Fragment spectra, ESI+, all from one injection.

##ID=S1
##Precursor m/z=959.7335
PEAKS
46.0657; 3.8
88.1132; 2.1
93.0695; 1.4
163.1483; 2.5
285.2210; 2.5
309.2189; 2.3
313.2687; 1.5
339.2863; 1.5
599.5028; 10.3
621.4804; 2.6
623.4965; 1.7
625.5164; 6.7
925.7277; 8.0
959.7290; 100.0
Ion formula probably C61H99O8+.

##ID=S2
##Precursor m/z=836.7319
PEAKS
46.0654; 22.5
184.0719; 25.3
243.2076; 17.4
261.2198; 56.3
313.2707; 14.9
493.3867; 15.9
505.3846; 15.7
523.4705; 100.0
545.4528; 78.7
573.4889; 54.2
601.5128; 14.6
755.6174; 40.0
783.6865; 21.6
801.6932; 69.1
Ion formula probably C51H98NO7+. This spectrum alone may not be enough to confirm it. Confidence 0.69.
Fragment ions: 184.0719 = C9H12O4+•; 261.2198 = C18H29O+; 493.3867 = C30H53O5+; 523.4705 = C33H63O4+; 783.6865 = C51H91O5+ (2 H2O + NH3 lost); 801.6932 = C51H93O6+ (H2O + NH3 lost)

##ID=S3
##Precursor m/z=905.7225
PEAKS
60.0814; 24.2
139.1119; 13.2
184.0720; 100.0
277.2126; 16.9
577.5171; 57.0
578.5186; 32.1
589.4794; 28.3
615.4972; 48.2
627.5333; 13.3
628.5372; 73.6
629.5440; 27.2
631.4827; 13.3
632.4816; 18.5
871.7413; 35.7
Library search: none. No formula scored well. By mass alone: 139.1119 C9H15O+.

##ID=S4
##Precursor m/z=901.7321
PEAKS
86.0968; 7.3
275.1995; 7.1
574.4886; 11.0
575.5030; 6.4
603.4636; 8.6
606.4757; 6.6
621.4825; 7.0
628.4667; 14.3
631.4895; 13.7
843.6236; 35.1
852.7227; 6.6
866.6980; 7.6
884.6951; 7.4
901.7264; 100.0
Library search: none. No formula scored well. By mass alone: 86.0968 C5H12N+. Often a marker: 86.0968 (leucine or isoleucine immonium); isomers are possible.

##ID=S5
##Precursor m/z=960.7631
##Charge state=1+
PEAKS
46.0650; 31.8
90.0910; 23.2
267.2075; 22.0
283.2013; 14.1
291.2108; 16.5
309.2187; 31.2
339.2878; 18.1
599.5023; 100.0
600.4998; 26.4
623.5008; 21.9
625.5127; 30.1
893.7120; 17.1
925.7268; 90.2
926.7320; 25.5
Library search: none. No formula scored well. Losses from the precursor: H2O + NH3 to 925.7268. By mass alone: 90.0910 C4H12NO+, 46.0650 C2H8N+.

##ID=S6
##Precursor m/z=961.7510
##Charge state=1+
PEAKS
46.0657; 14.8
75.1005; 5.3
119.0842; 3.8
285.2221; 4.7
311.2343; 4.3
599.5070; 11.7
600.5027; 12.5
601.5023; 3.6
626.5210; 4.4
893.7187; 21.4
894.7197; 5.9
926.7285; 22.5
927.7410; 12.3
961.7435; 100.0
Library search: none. No formula scored well. By mass alone: 46.0657 C2H8N+.

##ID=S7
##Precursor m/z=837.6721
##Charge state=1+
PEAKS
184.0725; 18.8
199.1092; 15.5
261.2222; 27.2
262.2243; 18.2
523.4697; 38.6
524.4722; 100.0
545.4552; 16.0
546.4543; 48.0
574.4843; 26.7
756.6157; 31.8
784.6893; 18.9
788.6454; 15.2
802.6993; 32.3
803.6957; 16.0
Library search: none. No formula scored well.

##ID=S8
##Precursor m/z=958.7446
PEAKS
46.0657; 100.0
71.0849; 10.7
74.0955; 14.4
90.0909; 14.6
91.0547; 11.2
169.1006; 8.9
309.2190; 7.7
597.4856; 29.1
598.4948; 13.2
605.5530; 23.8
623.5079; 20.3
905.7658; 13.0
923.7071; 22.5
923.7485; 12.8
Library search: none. No formula scored well. Losses from the precursor: H2O + NH3 to 923.7071. By mass alone: 169.1006 C13H13+, 90.0909 C4H12NO+, 71.0849 C5H11+, 46.0657 C2H8N+.

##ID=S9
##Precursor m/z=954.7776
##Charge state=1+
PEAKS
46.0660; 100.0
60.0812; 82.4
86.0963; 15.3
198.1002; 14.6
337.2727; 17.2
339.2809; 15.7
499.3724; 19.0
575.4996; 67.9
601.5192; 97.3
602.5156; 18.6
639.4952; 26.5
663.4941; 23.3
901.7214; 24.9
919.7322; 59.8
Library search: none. No formula scored well. By mass alone: 86.0963 C5H12N+, 60.0812 C3H10N+. Often a marker: 86.0963 (leucine or isoleucine immonium); isomers are possible.

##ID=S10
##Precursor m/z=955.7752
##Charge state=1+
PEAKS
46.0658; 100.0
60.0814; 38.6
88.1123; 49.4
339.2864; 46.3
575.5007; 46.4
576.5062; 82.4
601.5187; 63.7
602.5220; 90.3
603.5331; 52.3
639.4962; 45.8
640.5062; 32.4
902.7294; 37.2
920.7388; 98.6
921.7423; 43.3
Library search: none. No formula scored well. Losses from the precursor: H2O + NH3 to 920.7388. By mass alone: 88.1123 C5H14N+.

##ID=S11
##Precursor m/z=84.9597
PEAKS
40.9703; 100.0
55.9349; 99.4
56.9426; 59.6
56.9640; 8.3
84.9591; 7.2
Reads as inorganic or metal-containing ion. Confidence 0.80.

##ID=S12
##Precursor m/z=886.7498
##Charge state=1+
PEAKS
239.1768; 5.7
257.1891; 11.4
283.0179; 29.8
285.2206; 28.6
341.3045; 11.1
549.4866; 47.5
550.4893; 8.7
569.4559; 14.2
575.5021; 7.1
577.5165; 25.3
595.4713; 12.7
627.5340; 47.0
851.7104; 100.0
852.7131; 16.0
Ion formula probably C55H100NO7+.
Fragment ions: 257.1891 = C18H25O+; 285.2206 = C20H29O+; 341.3045 = C21H41O3+; 549.4866 = C35H65O4+; 569.4559 = C37H61O4+; 575.5021 = C37H67O4+; 577.5165 = C37H69O4+; 627.5340 = C41H71O4+; 851.7104 = C55H95O6+ (H2O + NH3 lost)

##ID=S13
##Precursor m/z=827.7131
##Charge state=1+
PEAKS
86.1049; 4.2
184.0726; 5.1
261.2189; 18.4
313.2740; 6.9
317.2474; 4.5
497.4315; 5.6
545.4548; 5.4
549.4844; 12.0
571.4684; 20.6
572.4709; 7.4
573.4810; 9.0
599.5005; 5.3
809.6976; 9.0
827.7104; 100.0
Ion C53H95O6+, likely [M+H]+ of C53H94O6; structure open.

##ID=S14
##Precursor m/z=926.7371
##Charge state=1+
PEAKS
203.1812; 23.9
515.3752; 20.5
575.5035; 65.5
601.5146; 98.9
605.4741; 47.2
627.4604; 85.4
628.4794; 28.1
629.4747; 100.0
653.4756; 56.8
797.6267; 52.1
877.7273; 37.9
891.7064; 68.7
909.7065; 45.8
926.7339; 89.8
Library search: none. No formula scored well.

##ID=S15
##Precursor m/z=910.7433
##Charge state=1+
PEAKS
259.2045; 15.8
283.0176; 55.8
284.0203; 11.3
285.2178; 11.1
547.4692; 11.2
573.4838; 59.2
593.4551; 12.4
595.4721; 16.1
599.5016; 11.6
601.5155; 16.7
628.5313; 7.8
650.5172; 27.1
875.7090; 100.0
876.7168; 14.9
Ion C57H100NO7+, likely [M+NH4]+ of C57H96O7; structure open. Likely class: Glycerolipids. Confidence 0.90.
Fragment ions: 259.2045 = C18H27O+; 547.4692 = C35H63O4+; 593.4551 = C39H61O4+; 595.4721 = C39H63O4+; 599.5016 = C39H67O4+; 601.5155 = C39H69O4+; 875.7090 = C57H95O6+ (H2O + NH3 lost); 876.7168 = C57H96O6+•

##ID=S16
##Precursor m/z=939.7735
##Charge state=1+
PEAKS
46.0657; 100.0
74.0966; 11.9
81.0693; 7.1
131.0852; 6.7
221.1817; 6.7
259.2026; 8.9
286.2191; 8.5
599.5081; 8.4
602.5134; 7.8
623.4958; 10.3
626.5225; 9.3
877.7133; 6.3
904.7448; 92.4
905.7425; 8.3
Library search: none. No formula scored well. By mass alone: 131.0852 C10H11+, 81.0693 C6H9+, 74.0966 C4H12N+.

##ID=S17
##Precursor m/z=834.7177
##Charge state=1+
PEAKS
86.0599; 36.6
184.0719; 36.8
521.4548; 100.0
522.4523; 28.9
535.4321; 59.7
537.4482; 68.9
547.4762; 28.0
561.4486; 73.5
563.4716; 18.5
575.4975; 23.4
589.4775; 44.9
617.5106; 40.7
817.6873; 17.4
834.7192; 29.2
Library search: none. No formula scored well. By mass alone: 86.0599 C4H8NO+.

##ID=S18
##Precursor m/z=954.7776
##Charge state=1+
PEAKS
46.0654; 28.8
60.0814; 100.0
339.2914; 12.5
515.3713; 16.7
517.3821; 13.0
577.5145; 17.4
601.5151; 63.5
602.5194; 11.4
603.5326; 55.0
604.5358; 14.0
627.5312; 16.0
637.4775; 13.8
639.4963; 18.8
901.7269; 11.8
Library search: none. No formula scored well. By mass alone: 46.0654 C2H8N+.

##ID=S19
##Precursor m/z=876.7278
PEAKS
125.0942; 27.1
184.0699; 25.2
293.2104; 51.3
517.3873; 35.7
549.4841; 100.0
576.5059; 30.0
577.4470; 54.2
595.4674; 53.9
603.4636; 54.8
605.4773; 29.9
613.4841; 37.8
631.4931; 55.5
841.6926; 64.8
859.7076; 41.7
Ion formula probably C53H98NO8+. A better scan would help confirm this.

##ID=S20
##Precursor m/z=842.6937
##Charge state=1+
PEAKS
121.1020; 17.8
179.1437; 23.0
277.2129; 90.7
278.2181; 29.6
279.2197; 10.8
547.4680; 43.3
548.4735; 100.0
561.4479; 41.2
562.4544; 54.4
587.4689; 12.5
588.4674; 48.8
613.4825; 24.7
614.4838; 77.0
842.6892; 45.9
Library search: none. No formula scored well.

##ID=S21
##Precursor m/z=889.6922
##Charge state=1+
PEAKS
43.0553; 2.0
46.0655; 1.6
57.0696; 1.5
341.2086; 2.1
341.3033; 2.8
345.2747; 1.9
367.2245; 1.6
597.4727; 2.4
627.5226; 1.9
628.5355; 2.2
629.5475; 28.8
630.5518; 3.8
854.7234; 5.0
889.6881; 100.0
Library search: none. No formula scored well. By mass alone: 57.0696 C4H9+, 46.0655 C2H8N+.

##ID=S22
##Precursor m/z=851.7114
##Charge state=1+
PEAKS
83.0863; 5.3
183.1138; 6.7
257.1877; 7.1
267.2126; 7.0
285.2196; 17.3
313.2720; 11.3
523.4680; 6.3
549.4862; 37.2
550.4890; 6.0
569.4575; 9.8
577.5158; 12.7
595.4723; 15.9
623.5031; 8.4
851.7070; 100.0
Ion formula probably C55H95O6+.
Fragment ions: 83.0863 = C6H11+; 285.2196 = C20H29O+; 313.2720 = C19H37O3+; 549.4862 = C35H65O4+; 569.4575 = C37H61O4+; 577.5158 = C37H69O4+; 595.4723 = C39H63O4+; 623.5031 = C41H67O4+; 851.7070 = C55H95O6+ precursor

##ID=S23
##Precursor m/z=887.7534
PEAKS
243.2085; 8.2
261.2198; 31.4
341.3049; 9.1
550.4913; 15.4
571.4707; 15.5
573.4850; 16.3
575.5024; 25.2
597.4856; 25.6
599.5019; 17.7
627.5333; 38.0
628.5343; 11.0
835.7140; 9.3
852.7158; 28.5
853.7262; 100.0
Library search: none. No formula scored well. Losses from the precursor: H2O + NH3 to 852.7158.

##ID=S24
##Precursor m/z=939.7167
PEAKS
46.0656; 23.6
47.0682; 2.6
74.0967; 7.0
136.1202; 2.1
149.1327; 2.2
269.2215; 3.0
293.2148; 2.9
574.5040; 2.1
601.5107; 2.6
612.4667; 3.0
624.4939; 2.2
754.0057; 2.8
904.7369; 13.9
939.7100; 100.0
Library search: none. No formula scored well. By mass alone: 149.1327 C11H17+, 74.0967 C4H12N+, 46.0656 C2H8N+.

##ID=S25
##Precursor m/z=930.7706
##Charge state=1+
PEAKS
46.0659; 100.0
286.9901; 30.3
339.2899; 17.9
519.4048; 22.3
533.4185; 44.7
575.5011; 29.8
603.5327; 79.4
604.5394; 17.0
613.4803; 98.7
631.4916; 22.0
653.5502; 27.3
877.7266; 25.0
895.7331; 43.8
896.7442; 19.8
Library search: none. No formula scored well. Losses from the precursor: H2O + NH3 to 895.7331.

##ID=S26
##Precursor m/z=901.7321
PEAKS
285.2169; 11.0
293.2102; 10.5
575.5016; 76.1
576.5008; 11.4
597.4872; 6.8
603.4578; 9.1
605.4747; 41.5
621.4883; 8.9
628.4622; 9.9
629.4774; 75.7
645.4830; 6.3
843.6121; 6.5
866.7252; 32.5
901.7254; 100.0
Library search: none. No formula scored well.

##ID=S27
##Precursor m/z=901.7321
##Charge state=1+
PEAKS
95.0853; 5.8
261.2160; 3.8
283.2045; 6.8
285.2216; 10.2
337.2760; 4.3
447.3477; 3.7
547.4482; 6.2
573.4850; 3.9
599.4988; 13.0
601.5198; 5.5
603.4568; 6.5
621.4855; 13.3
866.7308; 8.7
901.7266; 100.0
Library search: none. No formula scored well. By mass alone: 95.0853 C7H11+.

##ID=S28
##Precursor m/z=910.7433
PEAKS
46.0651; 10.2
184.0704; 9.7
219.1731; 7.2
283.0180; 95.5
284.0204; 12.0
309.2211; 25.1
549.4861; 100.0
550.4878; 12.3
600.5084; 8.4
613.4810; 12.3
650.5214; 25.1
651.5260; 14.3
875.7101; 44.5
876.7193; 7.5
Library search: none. No formula scored well. By mass alone: 46.0651 C2H8N+.

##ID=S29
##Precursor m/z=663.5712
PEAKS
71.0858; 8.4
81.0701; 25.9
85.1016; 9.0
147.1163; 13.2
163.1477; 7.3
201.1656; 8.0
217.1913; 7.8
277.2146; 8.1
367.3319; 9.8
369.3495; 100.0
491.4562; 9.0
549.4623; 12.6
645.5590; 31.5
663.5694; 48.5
Ion C45H75O3+, likely [M+H]+ of C45H74O3; structure open. Likely class: Steroids and steroid derivatives. Confidence 0.70.
Fragment ions: 71.0858 = C5H11+; 81.0701 = C6H9+; 85.1016 = C6H13+; 147.1163 = C11H15+; 163.1477 = C12H19+; 277.2146 = C18H29O2+; 369.3495 = C27H45+; 645.5590 = C45H73O2+ (H2O lost); 663.5694 = C45H75O3+ precursor

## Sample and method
Organism: Homo sapiens
Acquired on: 6545 Q-TOF LC/MS
Study: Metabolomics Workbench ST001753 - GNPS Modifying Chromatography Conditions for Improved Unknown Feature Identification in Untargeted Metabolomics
Keywords: GNPS
